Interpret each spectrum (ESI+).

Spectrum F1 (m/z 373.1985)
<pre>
313.1791 ... 1000 <C20H25O3+>;
295.1670 ... 432 <C20H23O2+>;
217.1214 ... 327 <C14H17O2+>;
314.1830 ... 153;
267.1738 ... 125 <C19H23O+>;
265.2523 ... 86;
199.1108 ... 84 <C14H15O+>;
277.1568 ... 81 <C20H21O+>;
355.1891 ... 73 <C22H27O4+>;
123.0796 ... 64 <C8H11O+>;
296.1755 ... 58;
123.0422 ... 55;
253.1233 ... 55;
137.0937 ... 52;
225.1283 ... 52;
339.2878 ... 49;
106.0841 ... 48;
191.1084 ... 48;
161.0964 ... 46;
107.0854 ... 44 <C8H11+>;
191.1447 ... 42;
133.1004 ... 41 <C10H13+>
</pre>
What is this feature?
C22H29O5+; most likely C22H28O5 as [M+H]+. No structure assigned. Retention 10.6 min.

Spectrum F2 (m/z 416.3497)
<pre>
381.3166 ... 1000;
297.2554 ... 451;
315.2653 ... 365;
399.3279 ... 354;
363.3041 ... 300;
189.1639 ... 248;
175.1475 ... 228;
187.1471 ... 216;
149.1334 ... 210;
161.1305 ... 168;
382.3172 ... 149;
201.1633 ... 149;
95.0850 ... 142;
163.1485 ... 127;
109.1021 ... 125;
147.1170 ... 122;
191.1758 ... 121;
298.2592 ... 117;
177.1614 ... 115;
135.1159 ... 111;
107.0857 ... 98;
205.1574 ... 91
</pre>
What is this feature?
The ion is C27H46NO2+. This scan alone may not settle the call. Retention 10.8 min.

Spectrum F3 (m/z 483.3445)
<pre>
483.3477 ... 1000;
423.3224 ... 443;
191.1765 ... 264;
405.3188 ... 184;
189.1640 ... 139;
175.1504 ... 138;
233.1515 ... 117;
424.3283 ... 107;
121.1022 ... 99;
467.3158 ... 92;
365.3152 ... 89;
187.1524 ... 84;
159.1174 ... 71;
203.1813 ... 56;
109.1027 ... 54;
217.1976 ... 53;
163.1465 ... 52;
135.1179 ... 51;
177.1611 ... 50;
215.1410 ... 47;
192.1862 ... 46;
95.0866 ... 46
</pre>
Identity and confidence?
Losses from the precursor: C2H4O2 to 423.3224. Low-mass fragments fit 163.1465 C12H19+. Retention 10.5 min.

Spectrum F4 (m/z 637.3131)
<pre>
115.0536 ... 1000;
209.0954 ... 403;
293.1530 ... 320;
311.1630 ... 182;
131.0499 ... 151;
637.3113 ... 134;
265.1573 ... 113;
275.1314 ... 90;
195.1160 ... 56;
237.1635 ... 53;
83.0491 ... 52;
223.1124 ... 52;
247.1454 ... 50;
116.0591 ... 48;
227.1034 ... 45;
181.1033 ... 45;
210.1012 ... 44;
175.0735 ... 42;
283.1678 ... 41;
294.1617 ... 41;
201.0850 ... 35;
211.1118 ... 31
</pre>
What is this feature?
Low-mass fragments fit 115.0536 C9H7+, 83.0491 C5H7O+. Retention 10.6 min.

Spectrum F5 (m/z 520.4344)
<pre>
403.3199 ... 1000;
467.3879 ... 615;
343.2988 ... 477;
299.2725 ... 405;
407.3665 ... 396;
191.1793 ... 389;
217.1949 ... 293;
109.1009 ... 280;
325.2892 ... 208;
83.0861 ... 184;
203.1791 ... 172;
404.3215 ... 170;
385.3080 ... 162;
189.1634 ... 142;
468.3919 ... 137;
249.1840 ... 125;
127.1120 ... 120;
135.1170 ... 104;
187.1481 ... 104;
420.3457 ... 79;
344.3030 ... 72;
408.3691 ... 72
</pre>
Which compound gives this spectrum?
Low-mass fragments fit 109.1009 C8H13+. Formula candidates: C29H62NO4S+ 0.11. Retention 10.5 min.

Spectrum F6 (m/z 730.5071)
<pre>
229.1447 ... 1000 <C15H19NO+•>;
337.2749 ... 979 <C24H35N+•>;
109.1003 ... 521 <C8H13+>;
730.5109 ... 426 <C39H72NO11+ (precursor)>;
311.1590 ... 382;
95.0846 ... 360 <C7H11+>;
121.1005 ... 349;
241.1425 ... 333 <C13H21O4+>;
119.0856 ... 312 <C9H11+>;
125.0949 ... 267 <C8H13O+>;
93.0694 ... 248 <C7H9+>;
147.1179 ... 246;
135.1149 ... 244;
353.2721 ... 244;
155.1072 ... 217;
293.1516 ... 216 <C20H21O2+>;
161.1327 ... 208;
273.1779 ... 207;
133.1011 ... 205 <C10H13+>;
131.0863 ... 203;
491.3722 ... 197 <C30H51O5+>;
338.2756 ... 197
</pre>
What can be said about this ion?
Tentative composition C39H72NO11+. This spectrum alone may not be enough to confirm it. Retention 10.8 min.

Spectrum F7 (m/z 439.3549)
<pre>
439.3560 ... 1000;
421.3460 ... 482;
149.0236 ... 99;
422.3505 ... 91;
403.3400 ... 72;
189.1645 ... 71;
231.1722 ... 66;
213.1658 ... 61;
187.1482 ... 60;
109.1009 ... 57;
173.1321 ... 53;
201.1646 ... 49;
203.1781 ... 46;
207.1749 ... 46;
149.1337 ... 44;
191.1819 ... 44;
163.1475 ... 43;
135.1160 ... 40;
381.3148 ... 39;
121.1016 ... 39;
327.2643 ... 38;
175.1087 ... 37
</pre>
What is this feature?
The ion is C30H47O2+. Retention 10.8 min.

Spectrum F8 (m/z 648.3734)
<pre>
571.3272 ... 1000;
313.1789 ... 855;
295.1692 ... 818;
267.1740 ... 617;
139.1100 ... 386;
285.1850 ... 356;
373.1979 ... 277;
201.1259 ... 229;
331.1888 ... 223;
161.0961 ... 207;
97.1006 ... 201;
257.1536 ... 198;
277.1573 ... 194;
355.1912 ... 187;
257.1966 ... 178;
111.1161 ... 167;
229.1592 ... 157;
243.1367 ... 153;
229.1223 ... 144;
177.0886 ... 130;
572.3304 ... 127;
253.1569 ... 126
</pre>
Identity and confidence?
Low-mass fragments fit 111.1161 C8H15+, 97.1006 C7H13+. Retention 10.7 min.

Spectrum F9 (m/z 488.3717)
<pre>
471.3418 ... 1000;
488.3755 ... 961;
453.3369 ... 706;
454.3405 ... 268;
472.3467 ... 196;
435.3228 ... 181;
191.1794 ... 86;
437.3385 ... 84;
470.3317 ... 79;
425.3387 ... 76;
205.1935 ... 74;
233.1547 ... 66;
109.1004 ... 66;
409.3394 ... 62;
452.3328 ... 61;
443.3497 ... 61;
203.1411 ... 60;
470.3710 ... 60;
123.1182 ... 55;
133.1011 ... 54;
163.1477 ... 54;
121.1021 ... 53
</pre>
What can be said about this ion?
Low-mass fragments fit 163.1477 C12H19+, 133.1011 C10H13+, 109.1004 C8H13+. Retention 10.8 min.

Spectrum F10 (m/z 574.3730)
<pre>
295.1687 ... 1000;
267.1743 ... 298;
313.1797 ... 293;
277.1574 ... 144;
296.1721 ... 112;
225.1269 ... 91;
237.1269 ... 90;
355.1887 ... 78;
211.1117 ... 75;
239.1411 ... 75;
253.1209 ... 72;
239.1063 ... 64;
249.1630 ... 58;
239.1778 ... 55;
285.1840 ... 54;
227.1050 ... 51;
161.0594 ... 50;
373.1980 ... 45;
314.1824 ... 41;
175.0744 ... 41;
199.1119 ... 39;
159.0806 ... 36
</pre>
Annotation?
The ion is C33H52NO7+. Retention 10.8 min.

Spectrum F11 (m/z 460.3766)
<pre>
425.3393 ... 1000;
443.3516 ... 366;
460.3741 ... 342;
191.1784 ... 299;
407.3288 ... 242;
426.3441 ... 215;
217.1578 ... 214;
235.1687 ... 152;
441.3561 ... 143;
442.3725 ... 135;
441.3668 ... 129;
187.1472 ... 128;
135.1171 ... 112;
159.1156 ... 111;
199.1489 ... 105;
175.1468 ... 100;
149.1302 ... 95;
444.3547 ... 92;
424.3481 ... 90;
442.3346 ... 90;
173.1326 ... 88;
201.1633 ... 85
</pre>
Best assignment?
Losses from the precursor: H2O + NH3 to 425.3393. Low-mass fragments fit 159.1156 C12H15+. Retention 10.8 min.

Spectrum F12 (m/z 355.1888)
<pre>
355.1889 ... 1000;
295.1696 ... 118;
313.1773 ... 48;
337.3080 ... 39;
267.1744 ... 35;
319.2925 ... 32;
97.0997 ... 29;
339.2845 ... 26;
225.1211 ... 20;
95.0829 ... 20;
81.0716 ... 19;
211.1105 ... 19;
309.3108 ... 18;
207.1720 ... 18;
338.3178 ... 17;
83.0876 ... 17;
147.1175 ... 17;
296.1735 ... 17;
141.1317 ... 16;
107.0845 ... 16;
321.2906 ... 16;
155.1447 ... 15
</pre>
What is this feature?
The ion is C22H27O4+. This ion alone may not settle the call. Retention 10.7 min.

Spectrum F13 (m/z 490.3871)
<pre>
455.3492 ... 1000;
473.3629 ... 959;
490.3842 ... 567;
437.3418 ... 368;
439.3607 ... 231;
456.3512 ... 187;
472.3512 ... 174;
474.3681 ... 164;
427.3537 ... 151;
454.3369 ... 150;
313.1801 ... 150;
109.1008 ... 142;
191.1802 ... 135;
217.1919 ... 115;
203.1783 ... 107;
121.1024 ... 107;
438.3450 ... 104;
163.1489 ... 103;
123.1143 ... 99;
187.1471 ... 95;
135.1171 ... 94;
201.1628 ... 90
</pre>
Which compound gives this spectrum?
The ion is C30H52NO4+. This scan alone may not settle the call. Retention 10.6 min.

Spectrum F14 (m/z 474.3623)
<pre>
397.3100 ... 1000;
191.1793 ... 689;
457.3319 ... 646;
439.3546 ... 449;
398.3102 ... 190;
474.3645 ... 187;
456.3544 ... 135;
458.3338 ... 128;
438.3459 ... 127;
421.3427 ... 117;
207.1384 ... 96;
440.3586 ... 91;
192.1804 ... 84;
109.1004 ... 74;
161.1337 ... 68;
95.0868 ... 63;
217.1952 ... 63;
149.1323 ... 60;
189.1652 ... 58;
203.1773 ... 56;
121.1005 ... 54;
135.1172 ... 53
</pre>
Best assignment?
Low-mass fragments fit 109.1004 C8H13+. Retention 10.5 min.

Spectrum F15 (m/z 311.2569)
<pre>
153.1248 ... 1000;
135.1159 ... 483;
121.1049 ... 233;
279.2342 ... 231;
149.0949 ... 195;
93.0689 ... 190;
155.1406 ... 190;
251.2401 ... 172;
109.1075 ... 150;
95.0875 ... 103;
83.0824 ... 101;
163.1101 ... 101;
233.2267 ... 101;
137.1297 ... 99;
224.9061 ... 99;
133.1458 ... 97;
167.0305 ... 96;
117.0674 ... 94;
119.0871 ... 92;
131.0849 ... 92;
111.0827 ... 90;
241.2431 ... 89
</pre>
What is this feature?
Tentative composition C19H35O3+. May be an in-source fragment. Some main peaks are unassigned, so the spectrum may be mixed. Retention 10.6 min.

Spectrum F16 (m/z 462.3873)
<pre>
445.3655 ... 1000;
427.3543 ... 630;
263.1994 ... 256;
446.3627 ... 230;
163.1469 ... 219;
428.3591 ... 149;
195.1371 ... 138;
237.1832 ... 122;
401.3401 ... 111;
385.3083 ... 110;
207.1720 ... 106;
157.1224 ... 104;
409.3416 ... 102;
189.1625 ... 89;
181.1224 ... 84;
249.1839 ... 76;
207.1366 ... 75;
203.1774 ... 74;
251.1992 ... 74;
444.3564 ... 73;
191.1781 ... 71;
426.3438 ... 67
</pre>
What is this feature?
Low-mass fragments fit 163.1469 C12H19+. Retention 10.7 min.

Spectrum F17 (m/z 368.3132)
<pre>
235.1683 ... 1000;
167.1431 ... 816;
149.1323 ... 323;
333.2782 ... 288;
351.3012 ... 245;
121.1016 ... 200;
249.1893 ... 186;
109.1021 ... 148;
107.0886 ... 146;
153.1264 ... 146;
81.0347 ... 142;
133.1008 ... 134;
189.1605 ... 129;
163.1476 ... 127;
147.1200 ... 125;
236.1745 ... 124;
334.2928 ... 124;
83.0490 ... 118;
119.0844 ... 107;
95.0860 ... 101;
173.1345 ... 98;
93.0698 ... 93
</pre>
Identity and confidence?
Low-mass fragments fit 163.1476 C12H19+, 153.1264 C10H17O+, 133.1008 C10H13+, 119.0844 C9H11+, 93.0698 C7H9+, 83.0490 C5H7O+. Retention 10.6 min.

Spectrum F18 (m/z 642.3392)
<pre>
295.1686 ... 1000 <C20H23O2+>;
267.1737 ... 753 <C19H23O+>;
235.1105 ... 600 <C17H15O+>;
313.1799 ... 343 <C23H23N+•>;
141.0694 ... 226 <C11H9+>;
227.1055 ... 195 <C15H15O2+>;
277.1581 ... 166 <C20H21O+>;
253.1211 ... 149 <C17H17O2+>;
239.1777 ... 146 <C18H23+>;
131.0480 ... 141 <C9H7O+>;
225.1253 ... 140 <C16H17O+>;
107.0489 ... 128 <C7H7O+>;
249.1610 ... 118 <C19H21+>;
197.1306 ... 95 <C15H17+>;
171.1155 ... 93 <C13H15+>;
207.1143 ... 86;
211.1126 ... 84;
175.0742 ... 84 <C11H11O2+>;
239.1483 ... 70 <C10H23O6+>;
285.1802 ... 69;
296.1751 ... 68;
239.1059 ... 68 <C16H15O2+>
</pre>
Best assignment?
Tentative composition C39H48NO7+. Retention 10.6 min.

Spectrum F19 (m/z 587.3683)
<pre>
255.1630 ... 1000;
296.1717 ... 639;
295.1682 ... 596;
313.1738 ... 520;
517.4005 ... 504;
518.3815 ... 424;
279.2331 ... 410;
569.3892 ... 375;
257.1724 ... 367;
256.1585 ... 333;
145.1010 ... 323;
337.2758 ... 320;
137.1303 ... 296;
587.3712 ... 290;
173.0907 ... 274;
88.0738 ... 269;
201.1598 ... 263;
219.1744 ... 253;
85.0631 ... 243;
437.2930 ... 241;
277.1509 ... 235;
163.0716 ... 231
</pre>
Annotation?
Low-mass fragments fit 173.0907 C7H13N2O3+. Retention 10.6 min.

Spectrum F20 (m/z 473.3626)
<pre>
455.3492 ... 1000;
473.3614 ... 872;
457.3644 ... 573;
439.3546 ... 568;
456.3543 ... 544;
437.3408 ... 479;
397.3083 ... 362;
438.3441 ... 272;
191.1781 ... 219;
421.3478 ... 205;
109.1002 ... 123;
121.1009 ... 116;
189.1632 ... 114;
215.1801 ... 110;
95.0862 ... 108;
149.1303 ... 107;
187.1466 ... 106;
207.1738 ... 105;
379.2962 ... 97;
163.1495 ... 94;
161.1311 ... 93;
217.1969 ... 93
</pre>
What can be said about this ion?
The ion is C30H49O4+. May be an in-source fragment. Retention 10.6 min.

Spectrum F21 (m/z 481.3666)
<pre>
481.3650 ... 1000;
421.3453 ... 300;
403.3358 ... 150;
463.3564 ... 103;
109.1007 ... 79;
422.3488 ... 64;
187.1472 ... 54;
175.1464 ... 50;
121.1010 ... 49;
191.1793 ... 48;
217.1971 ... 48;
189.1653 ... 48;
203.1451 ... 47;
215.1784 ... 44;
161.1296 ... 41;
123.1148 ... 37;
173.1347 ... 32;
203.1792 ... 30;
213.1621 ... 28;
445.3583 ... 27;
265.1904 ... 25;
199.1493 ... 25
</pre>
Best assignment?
Losses from the precursor: H2O to 463.3564, C2H4O2 to 421.3453. Low-mass fragments fit 109.1007 C8H13+. Retention 10.8 min.

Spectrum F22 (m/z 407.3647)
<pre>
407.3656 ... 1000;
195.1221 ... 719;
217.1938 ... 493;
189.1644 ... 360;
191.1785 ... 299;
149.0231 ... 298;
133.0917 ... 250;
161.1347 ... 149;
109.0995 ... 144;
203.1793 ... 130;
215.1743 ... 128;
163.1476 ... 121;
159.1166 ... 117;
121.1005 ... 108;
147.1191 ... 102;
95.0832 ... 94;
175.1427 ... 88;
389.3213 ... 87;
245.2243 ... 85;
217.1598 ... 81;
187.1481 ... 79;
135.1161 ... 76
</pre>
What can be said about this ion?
The ion is C30H47+. Retention 10.5 min.

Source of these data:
Organism or sample type: Euphorbia abdelkuri
MS platform: maXis
Preparation in this study: Frozen whole plants ground, extracted with ethyl acetate then acetonitrile under sonication, redissolved at 10 mg/ml in methanol/acetonitrile 3:7 with ammonium formate; qTOF maXis II, ESI positive, reverse phase C18.
Material: whole plant, pooled specimens
Setting: botanical garden greenhouse
Extract: ethyl acetate then acetonitrile
Method: LC-MS/MS reverse phase C18, ESI positive, qTOF maXis II
Dataset: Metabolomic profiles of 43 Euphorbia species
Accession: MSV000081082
